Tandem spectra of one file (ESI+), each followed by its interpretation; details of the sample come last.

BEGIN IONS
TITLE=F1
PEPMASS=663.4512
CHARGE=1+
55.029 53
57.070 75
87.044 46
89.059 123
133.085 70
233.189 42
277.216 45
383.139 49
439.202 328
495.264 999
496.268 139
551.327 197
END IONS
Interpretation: [M+H]+ of C42H63O4P, probably Tris(2,4-di-tert-butylphenyl)phosphate, CC(C)(C)c1ccc(OP(=O)(Oc2ccc(C(C)(C)C)cc2C(C)(C)C)Oc2ccc(C(C)(C)C)cc2C(C)(C)C)c(C(C)(C)C)c1. Estimated probability 0.80. Observed at 23.2 min.
Peak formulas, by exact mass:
m/z 551.327 C34H48O4P+
m/z 495.264 C30H40O4P+
m/z 439.202 C26H32O4P+
m/z 383.139 C22H24O4P+
m/z 233.189 C16H25O+
m/z 57.070 C4H9+ (piece *C(C)(C)C)
Ranked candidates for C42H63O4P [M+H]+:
Tris(2,4-di-tert-butylphenyl)phosphate, CC(C)(C)c1ccc(OP(=O)(Oc2ccc(C(C)(C)C)cc2C(C)(C)C)Oc2ccc(C(C)(C)C)cc2C(C)(C)C)c(C(C)(C)C)c1: 80%
other: 20%

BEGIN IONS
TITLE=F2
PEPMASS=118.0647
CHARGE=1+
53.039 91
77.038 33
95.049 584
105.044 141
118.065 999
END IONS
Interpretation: Ion formula probably C8H8N+. Observed at 23.2 min.

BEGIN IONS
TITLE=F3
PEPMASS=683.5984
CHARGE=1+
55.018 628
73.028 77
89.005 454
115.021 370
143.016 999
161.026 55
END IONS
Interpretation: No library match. Formula candidates: C42H83O4S+ (92% of fragment height). Low-mass fragments fit 73.028 C3H5O2+, 55.018 C3H3O+. Observed at 23.2 min.

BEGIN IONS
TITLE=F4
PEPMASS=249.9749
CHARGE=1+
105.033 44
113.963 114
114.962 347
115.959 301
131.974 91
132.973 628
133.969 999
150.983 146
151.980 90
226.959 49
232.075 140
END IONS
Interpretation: Reads as inorganic or metal-containing ion. Estimated probability 0.80. Observed at 23.2 min.

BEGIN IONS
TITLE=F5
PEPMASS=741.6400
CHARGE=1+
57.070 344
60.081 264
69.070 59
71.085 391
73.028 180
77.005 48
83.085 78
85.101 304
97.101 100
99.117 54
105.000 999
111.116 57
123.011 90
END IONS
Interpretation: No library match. No confident formula. Low-mass fragments fit 111.116 C8H15+, 99.117 C7H15+, 97.101 C7H13+, 85.101 C6H13+, 83.085 C6H11+, 73.028 C3H5O2+, 71.085 C5H11+, 69.070 C5H9+, 60.081 C3H10N+, 57.070 C4H9+. Observed at 23.2 min.

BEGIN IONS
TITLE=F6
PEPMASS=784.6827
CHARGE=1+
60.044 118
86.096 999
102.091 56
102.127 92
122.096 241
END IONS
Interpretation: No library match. No confident formula. Low-mass fragments fit 122.096 C8H12N+, 102.127 C6H16N+, 102.091 C5H12NO+, 86.096 C5H12N+, 60.044 C2H6NO+. Commonly read as 86.096 (leucine or isoleucine immonium), though other structures fit. Observed at 23.2 min.

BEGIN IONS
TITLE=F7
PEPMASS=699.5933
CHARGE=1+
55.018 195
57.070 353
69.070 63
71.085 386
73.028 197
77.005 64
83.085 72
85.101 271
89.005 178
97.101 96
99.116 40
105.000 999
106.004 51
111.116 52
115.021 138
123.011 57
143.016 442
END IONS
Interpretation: Ion formula probably C42H83O5S+. A better scan would help confirm this. Estimated probability 0.71. Observed at 23.2 min.
Peak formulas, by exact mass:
m/z 143.016 C6H7O2S+
m/z 123.011 C3H7O3S+
m/z 115.021 C5H7OS+
m/z 111.116 C8H15+
m/z 105.000 C3H5O2S+
m/z 99.116 C7H15+
m/z 97.101 C7H13+
m/z 89.005 C3H5OS+
m/z 85.101 C6H13+
m/z 83.085 C6H11+
m/z 77.005 C2H5OS+
m/z 73.028 C3H5O2+
m/z 71.085 C5H11+
m/z 69.070 C5H9+
m/z 57.070 C4H9+
m/z 55.018 C3H3O+
Ranked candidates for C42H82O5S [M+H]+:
octadecyl 3-(3-octadecoxy-3-oxopropyl)sulfinylpropanoate, CCCCCCCCCCCCCCCCCCOC(=O)CCS(=O)CCC(=O)OCCCCCCCCCCCCCCCCCC: 17%
other: 83%

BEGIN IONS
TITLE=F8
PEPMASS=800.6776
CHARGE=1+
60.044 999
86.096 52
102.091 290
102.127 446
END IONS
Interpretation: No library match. No confident formula. Low-mass fragments fit 102.127 C6H16N+, 102.091 C5H12NO+, 86.096 C5H12N+, 60.044 C2H6NO+. Observed at 23.2 min.

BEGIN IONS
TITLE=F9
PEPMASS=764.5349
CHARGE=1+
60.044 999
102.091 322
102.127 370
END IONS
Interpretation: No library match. No confident formula. Low-mass fragments fit 102.127 C6H16N+, 102.091 C5H12NO+, 60.044 C2H6NO+. Observed at 23.2 min.

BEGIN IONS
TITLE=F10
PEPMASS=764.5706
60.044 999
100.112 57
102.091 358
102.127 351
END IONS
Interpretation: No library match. No confident formula. Low-mass fragments fit 102.127 C6H16N+, 102.091 C5H12NO+, 100.112 C6H14N+, 60.044 C2H6NO+. Observed at 23.2 min.

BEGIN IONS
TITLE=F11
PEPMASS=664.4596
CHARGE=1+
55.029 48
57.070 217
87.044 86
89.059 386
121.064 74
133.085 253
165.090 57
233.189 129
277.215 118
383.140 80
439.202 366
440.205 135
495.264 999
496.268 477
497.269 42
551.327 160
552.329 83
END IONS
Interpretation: Ion formula probably C34H66NO11+. Estimated probability 0.79. Observed at 23.2 min.
Peak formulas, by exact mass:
m/z 277.215 C18H29O2+
m/z 233.189 C16H25O+
m/z 165.090 C10H13O2+
m/z 133.085 C6H13O3+
m/z 121.064 C8H9O+
m/z 89.059 C4H9O2+
m/z 87.044 C4H7O2+
m/z 57.070 C4H9+

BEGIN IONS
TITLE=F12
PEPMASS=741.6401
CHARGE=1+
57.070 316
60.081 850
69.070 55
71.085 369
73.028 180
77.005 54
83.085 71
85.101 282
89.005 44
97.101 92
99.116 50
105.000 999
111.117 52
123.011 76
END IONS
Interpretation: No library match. No confident formula. Low-mass fragments fit 111.117 C8H15+, 97.101 C7H13+, 85.101 C6H13+, 83.085 C6H11+, 73.028 C3H5O2+, 71.085 C5H11+, 69.070 C5H9+, 60.081 C3H10N+, 57.070 C4H9+. Observed at 23.2 min.

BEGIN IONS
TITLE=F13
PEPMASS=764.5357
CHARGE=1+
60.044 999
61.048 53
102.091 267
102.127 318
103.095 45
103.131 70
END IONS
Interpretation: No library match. No confident formula. Low-mass fragments fit 102.127 C6H16N+, 102.091 C5H12NO+, 60.044 C2H6NO+. Observed at 23.2 min.

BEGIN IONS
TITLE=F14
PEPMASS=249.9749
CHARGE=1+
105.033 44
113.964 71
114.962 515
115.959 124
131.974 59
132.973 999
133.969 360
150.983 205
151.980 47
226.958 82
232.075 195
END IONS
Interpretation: Reads as inorganic or metal-containing ion. Estimated probability 0.80. Observed at 23.2 min.

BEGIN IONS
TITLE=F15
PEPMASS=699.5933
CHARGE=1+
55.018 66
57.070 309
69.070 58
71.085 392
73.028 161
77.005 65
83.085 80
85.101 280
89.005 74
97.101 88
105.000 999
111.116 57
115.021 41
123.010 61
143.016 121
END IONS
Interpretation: Ion formula probably C42H83O5S+. A better scan would help confirm this. Estimated probability 0.71. Observed at 23.2 min.
Peak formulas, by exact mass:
m/z 143.016 C6H7O2S+
m/z 123.010 C3H7O3S+
m/z 115.021 C5H7OS+
m/z 111.116 C8H15+
m/z 105.000 C3H5O2S+
m/z 97.101 C7H13+
m/z 89.005 C3H5OS+
m/z 85.101 C6H13+
m/z 83.085 C6H11+
m/z 77.005 C2H5OS+
m/z 73.028 C3H5O2+
m/z 71.085 C5H11+
m/z 69.070 C5H9+
m/z 57.070 C4H9+
m/z 55.018 C3H3O+
Ranked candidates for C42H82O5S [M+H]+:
octadecyl 3-(3-octadecoxy-3-oxopropyl)sulfinylpropanoate, CCCCCCCCCCCCCCCCCCOC(=O)CCS(=O)CCC(=O)OCCCCCCCCCCCCCCCCCC: 17%
other: 83%

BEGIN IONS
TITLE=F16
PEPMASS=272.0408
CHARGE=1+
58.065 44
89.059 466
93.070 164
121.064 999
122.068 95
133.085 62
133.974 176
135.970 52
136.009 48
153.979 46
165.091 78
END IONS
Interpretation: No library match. No confident formula. Low-mass fragments fit 133.085 C6H13O3+, 121.064 C8H9O+, 93.070 C7H9+. Observed at 23.2 min.

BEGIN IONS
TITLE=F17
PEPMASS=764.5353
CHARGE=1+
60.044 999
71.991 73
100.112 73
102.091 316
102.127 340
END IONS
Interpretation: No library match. No confident formula. Low-mass fragments fit 102.127 C6H16N+, 102.091 C5H12NO+, 100.112 C6H14N+, 60.044 C2H6NO+. Observed at 23.3 min.

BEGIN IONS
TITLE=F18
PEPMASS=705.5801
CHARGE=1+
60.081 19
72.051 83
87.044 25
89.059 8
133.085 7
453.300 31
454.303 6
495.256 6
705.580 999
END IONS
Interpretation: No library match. No confident formula. Low-mass fragments fit 133.085 C6H13O3+, 89.059 C4H9O2+, 87.044 C4H7O2+, 60.081 C3H10N+. Observed at 23.3 min.

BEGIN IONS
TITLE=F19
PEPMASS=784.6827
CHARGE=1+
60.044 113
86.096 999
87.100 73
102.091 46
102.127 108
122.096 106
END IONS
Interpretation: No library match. No confident formula. Low-mass fragments fit 122.096 C8H12N+, 102.127 C6H16N+, 86.096 C5H12N+, 60.044 C2H6NO+. Commonly read as 86.096 (leucine or isoleucine immonium), though other structures fit. Observed at 23.3 min.

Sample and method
Organism: Staphylococcus aureus
Acquired on: Q Exactive Plus
Study design: Staphylococcus aureus lipoprotein Lpl1 from strain SA113 was digested with trypsin and the resulting lipopeptides analysed by LC-MS/MS to determine their lipid moiety structures (diacyl and triacyl).
Material: purified lipoprotein Lpl1 tryptic digest
Strain: SA113
Extract: trypsin digest in MeOH/H2O 1:1
Study: Staphylococcus aureus lipopeptides
